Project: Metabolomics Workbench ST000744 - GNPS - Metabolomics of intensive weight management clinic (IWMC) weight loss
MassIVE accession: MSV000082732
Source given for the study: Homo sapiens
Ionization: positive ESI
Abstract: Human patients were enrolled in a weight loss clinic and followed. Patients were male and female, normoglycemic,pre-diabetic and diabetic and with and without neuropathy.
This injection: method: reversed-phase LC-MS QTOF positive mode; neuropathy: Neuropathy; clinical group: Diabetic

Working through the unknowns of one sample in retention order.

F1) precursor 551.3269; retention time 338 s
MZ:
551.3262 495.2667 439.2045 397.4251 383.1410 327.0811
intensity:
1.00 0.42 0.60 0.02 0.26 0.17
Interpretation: Fragment formulas: 495.2667 C30H40O4P+, 439.2045 C26H32O4P+, 383.1410 C22H24O4P+. [M+H]+ of C34H47O4P; best candidate, uncertain: bis(2,4-ditert-butylphenyl) phenyl phosphate, CC(C)(C)c1ccc(OP(=O)(Oc2ccccc2)Oc2ccc(C(C)(C)C)cc2C(C)(C)C)c(C(C)(C)C)c1. (p = 0.55).
Candidates for C34H47O4P [M+H]+, with the chance of each: bis(2,4-ditert-butylphenyl) phenyl phosphate, CC(C)(C)c1ccc(OP(=O)(Oc2ccccc2)Oc2ccc(C(C)(C)C)cc2C(C)(C)C)c(C(C)(C)C)c1 55%; something else 45%

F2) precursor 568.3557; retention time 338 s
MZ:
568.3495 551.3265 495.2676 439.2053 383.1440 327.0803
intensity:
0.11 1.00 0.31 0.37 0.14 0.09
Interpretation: Losses from the precursor: NH3 to 551.3265. Peaks explained: 551.3265 C34H48O4P+, 495.2676 C30H40O4P+, 439.2053 C26H32O4P+. Likely formula C34H47O4P ([M+NH4]+, ion C34H51NO4P+). (p = 0.90).
Candidates for C34H47O4P [M+NH4]+, with the chance of each: bis(2,4-ditert-butylphenyl) phenyl phosphate, CC(C)(C)c1ccc(OP(=O)(Oc2ccccc2)Oc2ccc(C(C)(C)C)cc2C(C)(C)C)c(C(C)(C)C)c1 22%; CC(C)(C)c1ccc(OP(=O)(Oc2ccc(C(C)(C)C)cc2)Oc2ccc(C(C)(C)C)cc2C(C)(C)C)cc1 (in silico) 12%; something else 66%

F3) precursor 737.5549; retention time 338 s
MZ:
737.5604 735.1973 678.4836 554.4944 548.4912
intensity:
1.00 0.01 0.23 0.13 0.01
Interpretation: Likely formula C40H79N2O6P ([M+Na]+, ion C40H79N2NaO6P+). (p = 0.99)

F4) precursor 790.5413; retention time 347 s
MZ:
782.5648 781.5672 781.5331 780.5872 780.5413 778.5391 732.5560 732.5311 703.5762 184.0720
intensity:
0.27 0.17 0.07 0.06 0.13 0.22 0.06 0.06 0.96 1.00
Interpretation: Ion formula probably C45H77NO8P+. The call may need more than this one scan.

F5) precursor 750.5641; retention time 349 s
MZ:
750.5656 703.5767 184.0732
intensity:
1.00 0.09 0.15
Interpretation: Likely formula C40H80NO9P ([M+H]+, ion C40H81NO9P+). (p = 0.87)

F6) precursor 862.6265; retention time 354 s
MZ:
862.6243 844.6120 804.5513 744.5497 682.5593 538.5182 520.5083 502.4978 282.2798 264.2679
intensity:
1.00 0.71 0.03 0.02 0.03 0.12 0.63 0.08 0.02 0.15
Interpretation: Losses from the precursor: H2O to 844.6120, C12H20O10 to 538.5182. Peaks explained: 844.6120 C46H86NO12+, 538.5182 C34H68NO3+, 520.5083 C34H66NO2+, 264.2679 C18H34N+. Tentatively the lipid Hex2Cer 34:1;O2 (C46H87NO13, [M+H]+). (p = 0.67)

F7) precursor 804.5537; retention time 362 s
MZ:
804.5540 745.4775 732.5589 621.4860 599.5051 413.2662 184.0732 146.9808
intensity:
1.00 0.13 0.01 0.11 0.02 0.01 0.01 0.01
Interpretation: Losses from the precursor: C3H9N to 745.4775. Main product ions: 745.4775 C41H71NaO8P+, 146.9808 C2H5NaO4P+. Likely formula C44H80NO8P ([M+Na]+, ion C44H80NNaO8P+). (p = 0.74)

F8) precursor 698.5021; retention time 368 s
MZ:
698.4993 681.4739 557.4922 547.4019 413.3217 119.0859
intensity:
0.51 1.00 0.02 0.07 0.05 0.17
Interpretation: Losses from the precursor: NH3 to 681.4739. Assigned ions: 681.4739 C42H65O7+, 119.0859 C9H11+. Ion formula probably C42H68NO7+. (p = 0.58).
Candidates for C42H64O7 [M+NH4]+, with the chance of each: CCCCCCCCCCCCCCCCCC(=O)OCC(O)C1OC(c2ccc(C)c(C)c2)OC2COC(c3ccc(C)c(C)c3)OC21 14%; something else 86%

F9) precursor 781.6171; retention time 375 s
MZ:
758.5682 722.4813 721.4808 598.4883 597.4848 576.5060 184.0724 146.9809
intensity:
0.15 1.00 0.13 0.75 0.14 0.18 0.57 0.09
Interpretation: Composition C45H86N2O6P+; not identified further.

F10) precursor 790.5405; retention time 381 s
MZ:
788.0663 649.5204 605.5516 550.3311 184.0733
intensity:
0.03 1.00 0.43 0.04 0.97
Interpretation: Losses from the precursor: C2H8NO4P to 649.5204. Assigned ions: 649.5204 C43H69O4+, 605.5516 C39H73O4+, 550.3311 C30H49NO6P+, 184.0733 C5H15NO4P+. Ion formula probably C45H77NO8P+. Class: Glycerophospholipids. (p = 0.89)

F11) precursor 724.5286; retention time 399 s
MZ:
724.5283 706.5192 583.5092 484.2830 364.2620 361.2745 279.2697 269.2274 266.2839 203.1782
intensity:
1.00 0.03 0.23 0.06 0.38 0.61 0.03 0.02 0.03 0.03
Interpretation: Losses from the precursor: C2H8NO4P to 583.5092. Fragment formulas: 583.5092 C39H67O3+, 361.2745 C23H37O3+. Tentatively the lipid PE O-36:5 (C41H74NO7P, [M+H]+). (p = 0.59)

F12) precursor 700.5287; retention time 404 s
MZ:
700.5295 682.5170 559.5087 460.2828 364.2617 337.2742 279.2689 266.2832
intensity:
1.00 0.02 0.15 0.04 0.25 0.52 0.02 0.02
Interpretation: Losses from the precursor: C2H8NO4P to 559.5087. Tentatively the lipid PE O-34:3 (C39H74NO7P, [M+H]+). (p = 0.58)

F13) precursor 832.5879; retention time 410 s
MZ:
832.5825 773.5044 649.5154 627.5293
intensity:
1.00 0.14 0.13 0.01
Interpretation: Likely formula C46H84NO8P ([M+Na]+, ion C46H84NNaO8P+). (p = 0.80)

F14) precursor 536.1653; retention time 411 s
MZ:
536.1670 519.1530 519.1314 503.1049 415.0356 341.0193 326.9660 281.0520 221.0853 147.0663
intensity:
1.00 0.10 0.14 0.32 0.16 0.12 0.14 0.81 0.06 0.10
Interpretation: Reads as siloxane background ion. (p = 0.95)

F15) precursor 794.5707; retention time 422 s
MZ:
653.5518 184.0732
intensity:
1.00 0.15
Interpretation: Losses from the precursor: C2H8NO4P to 653.5518. Assigned ions: 653.5518 C43H73O4+, 184.0732 C5H15NO4P+. Ion formula probably C45H81NO8P+. (p = 0.84)

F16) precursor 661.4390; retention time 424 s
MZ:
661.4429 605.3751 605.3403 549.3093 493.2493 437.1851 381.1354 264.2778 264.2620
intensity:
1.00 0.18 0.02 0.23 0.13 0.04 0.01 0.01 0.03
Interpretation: Losses from the precursor: C4H8 to 605.3751. Formula candidates: C42H62O4P+ (score 0.47, explains 74%).

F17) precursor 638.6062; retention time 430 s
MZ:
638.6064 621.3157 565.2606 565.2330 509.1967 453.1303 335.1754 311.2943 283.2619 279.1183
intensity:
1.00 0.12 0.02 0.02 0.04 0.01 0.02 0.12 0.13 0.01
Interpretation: Ion formula probably C40H80NO4+. (p = 0.62)

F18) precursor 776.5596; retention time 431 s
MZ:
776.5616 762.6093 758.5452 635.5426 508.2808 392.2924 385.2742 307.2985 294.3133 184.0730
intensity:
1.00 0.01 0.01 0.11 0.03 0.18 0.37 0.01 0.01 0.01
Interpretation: Fragments: 635.5426 C43H71O3+, 508.2808 C27H43NO6P+, 385.2742 C25H37O3+. Tentatively the lipid PE O-40:7 (C45H78NO7P, [M+H]+). (p = 0.51)

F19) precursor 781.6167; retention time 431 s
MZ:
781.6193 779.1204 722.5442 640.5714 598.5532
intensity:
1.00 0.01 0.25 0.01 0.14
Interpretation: Losses from the precursor: C3H9N to 722.5442. Likely formula C43H87N2O6P ([M+Na]+, ion C43H87N2NaO6P+). Class: Sphingolipids. (p = 0.95)

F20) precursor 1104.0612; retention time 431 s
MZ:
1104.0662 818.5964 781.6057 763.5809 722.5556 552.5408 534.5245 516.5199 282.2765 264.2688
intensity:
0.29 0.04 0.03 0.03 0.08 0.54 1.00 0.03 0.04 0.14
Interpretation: Ion formula probably C70H139N2O6+. Some main peaks are unassigned, so the spectrum may be mixed.

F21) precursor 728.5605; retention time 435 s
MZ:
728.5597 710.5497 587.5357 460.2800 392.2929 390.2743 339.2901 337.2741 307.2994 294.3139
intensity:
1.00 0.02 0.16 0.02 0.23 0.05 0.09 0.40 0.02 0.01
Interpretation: Fragments: 587.5357 C39H71O3+, 339.2901 C21H39O3+, 337.2741 C21H37O3+. Tentatively the lipid PE O-36:3 (C41H78NO7P, [M+H]+). (p = 0.52)

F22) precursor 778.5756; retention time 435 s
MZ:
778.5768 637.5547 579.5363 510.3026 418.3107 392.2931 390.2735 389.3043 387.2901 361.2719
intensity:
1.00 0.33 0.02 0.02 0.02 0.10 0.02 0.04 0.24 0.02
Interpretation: Losses from the precursor: C2H8NO4P to 637.5547. Fragments: 418.3107 C29H40NO+, 389.3043 C25H41O3+, 387.2901 C25H39O3+. Tentatively the lipid PE O-40:6 (C45H80NO7P, [M+H]+). (p = 0.55)

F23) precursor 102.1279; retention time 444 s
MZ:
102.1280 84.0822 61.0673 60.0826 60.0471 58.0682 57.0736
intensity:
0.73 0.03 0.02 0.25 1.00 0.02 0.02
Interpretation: Ion formula probably C6H16N+.

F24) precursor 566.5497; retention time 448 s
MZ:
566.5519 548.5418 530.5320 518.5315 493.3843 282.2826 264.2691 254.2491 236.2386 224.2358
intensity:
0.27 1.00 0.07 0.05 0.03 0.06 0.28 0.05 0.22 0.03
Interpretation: Fragment formulas: 548.5418 C36H70NO2+, 518.5315 C35H68NO+, 264.2691 C18H34N+. Tentatively the lipid Cer 36:1;O2 (C36H71NO3, [M+H]+). (p = 0.65)

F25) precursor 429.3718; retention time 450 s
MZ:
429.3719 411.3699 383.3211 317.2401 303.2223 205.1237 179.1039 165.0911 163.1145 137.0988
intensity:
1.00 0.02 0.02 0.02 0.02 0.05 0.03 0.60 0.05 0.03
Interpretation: Ion formula probably C29H49O2+. This scan alone may not settle the call. (p = 0.83)

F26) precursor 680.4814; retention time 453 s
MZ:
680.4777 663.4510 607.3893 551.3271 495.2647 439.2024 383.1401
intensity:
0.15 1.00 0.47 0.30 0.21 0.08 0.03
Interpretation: Losses from the precursor: NH3 to 663.4510. Fragments: 663.4510 C42H64O4P+, 607.3893 C38H56O4P+. Likely Tris(2,4-di-tert-butylphenyl)phosphate, CC(C)(C)c1ccc(OP(=O)(Oc2ccc(C(C)(C)C)cc2C(C)(C)C)Oc2ccc(C(C)(C)C)cc2C(C)(C)C)c(C(C)(C)C)c1 (C42H63O4P, [M+NH4]+). Class: Organic phosphoric acids and derivatives. (p = 0.73).
Candidates for C42H63O4P [M+NH4]+, with the chance of each: Tris(2,4-di-tert-butylphenyl)phosphate, CC(C)(C)c1ccc(OP(=O)(Oc2ccc(C(C)(C)C)cc2C(C)(C)C)Oc2ccc(C(C)(C)C)cc2C(C)(C)C)c(C(C)(C)C)c1 73%; tris(3,5-ditert-butylphenyl) phosphate, CC(C)(C)c1cc(OP(=O)(Oc2cc(C(C)(C)C)cc(C(C)(C)C)c2)Oc2cc(C(C)(C)C)cc(C(C)(C)C)c2)cc(C(C)(C)C)c1 4%; something else 23%

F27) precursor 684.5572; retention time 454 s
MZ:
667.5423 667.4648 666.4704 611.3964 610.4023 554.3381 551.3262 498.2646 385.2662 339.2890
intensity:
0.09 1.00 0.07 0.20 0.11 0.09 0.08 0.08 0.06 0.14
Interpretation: Ion formula probably C43H74NO5+. Some main peaks are unassigned, so the spectrum may be mixed.

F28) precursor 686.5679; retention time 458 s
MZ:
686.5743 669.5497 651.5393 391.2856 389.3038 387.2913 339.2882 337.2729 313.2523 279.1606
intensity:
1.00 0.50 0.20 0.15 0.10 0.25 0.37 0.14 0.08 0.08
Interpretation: Assigned ions: 391.2856 C24H39O4+, 339.2882 C21H39O3+. Composition C43H76NO5+; not identified further. (p = 0.97)

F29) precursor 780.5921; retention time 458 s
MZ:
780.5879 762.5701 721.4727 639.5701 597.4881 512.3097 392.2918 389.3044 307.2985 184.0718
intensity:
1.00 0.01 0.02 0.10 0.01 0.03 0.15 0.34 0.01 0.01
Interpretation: Losses from the precursor: C2H8NO4P to 639.5701. Assigned ions: 392.2918 C20H43NO4P+, 389.3044 C25H41O3+. Tentatively the lipid PE O-40:5 (C45H82NO7P, [M+H]+). (p = 0.52)

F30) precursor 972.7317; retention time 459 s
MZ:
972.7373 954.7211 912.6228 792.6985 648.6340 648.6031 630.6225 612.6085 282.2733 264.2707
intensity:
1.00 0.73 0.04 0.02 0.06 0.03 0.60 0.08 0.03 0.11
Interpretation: Losses from the precursor: H2O to 954.7211. Likely formula C54H101NO13 ([M+H]+, ion C54H102NO13+). This scan alone may not settle the call. (p = 0.71)

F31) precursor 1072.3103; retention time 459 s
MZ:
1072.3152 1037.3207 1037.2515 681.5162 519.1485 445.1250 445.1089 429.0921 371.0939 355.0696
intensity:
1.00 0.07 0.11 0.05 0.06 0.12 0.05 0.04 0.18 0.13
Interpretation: Reads as siloxane background ion. This scan alone may not settle the call. (p = 0.93)

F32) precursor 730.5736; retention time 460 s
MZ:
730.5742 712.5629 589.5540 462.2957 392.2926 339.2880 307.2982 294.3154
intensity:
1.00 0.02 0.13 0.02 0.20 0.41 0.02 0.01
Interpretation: Losses from the precursor: C2H8NO4P to 589.5540. Assigned ions: 589.5540 C39H73O3+, 462.2957 C23H45NO6P+, 339.2880 C21H39O3+, 307.2982 C21H39O+. Tentatively the lipid PE O-36:2 (C41H80NO7P, [M+H]+). (p = 0.55)

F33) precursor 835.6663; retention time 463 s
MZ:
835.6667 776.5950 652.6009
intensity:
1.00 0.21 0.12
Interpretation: Lipid SM 42:2;O2 (C47H93N2O6P, [M+Na]+); chains and positions are not fixed. (p = 0.99)

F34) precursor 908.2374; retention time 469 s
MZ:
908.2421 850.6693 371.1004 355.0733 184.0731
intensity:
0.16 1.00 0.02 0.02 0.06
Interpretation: Reads as siloxane background ion. This scan alone may not settle the call. (p = 0.93)
